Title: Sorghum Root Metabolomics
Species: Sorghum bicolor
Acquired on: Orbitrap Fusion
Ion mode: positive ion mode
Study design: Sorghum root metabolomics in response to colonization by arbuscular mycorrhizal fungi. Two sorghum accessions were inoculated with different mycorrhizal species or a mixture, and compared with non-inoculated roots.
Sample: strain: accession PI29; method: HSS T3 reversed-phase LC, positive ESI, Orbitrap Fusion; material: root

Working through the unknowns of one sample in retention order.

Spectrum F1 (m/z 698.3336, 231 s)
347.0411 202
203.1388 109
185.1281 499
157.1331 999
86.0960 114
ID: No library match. Formula: undetermined. Small ions: 157.1331 C8H17N2O+, 86.0960 C5H12N+.

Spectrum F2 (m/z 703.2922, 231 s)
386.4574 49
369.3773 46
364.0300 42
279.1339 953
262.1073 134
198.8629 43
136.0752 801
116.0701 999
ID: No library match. Formula: undetermined. Small ions: 136.0752 C8H10NO+, 116.0701 C5H10NO2+. Possible markers: 136.0752 (tyrosine immonium).

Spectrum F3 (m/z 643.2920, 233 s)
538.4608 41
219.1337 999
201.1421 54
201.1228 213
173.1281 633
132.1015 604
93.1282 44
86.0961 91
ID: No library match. Ranked ion formulas (unconfirmed): C26H47N2O16+ (score 0.41, explains 68%). Small ions: 173.1281 C8H17N2O2+, 132.1015 C6H14NO2+, 86.0961 C5H12N+.

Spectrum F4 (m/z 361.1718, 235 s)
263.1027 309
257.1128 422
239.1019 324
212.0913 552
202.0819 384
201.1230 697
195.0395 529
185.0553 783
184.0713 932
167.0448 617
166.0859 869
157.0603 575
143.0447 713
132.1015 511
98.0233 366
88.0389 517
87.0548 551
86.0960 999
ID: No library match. Formula: undetermined. Small ions: 166.0859 C9H12NO2+, 157.0603 C6H9N2O3+, 143.0447 C5H7N2O3+, 132.1015 C6H14NO2+, 98.0233 C4H4NO2+, 88.0389 C3H6NO2+, 87.0548 C3H7N2O+, 86.0960 C5H12N+.

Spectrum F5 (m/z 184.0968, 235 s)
184.0956 56 C9H14NO3+ precursor
124.0751 999 C7H10NO+ loss of C2H4O2
96.0879 47
96.0804 125 C6H10N+ loss of C3H4O3
95.0487 261 C6H7O+ loss of C3H7NO2
81.0693 62 C6H9+ loss of C3H5NO3
ID: C9H14NO3+; most likely C9H13NO3 as [M+H]+. No structure assigned. Confidence 0.90.

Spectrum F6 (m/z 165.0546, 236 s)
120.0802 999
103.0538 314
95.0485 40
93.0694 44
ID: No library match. Formula: undetermined. Small ions: 103.0538 C8H7+.

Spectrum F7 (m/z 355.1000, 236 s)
355.0994 286 C14H20NaO9+ precursor
324.0800 135 C13H17NaO8+•
296.1125 42
295.8881 42
193.0469 158 C8H10NaO4+ loss of C6H10O5
192.0389 999 C8H9NaO4+•
185.0416 90 C6H10NaO5+ loss of C8H10O4
177.0159 81 C7H6NaO4+ loss of C7H14O5
ID: Tentatively Leonuriside A, COc1cc(O)cc(OC)c1OC1OC(CO)C(O)C(O)C1O or a related isomer (C14H20O9, [M+Na]+). Class: Organooxygen compounds. Confidence 0.52.
Structure candidates for C14H20O9 [M+Na]+, most likely first: 0.32 Leonuriside A, COc1cc(O)cc(OC)c1OC1OC(CO)C(O)C(O)C1O; 0.16 Koaburaside, COc1cc(OC2OC(CO)C(O)C(O)C2O)cc(OC)c1O; 0.52 something else

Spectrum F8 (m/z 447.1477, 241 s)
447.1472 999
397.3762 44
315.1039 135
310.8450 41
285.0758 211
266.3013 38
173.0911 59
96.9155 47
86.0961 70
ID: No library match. Formula: undetermined. Mass differences fit C5H8O4 to 315.1039. Small ions: 173.0911 C7H13N2O3+, 86.0961 C5H12N+. Possible markers: 86.0961 (leucine or isoleucine immonium).
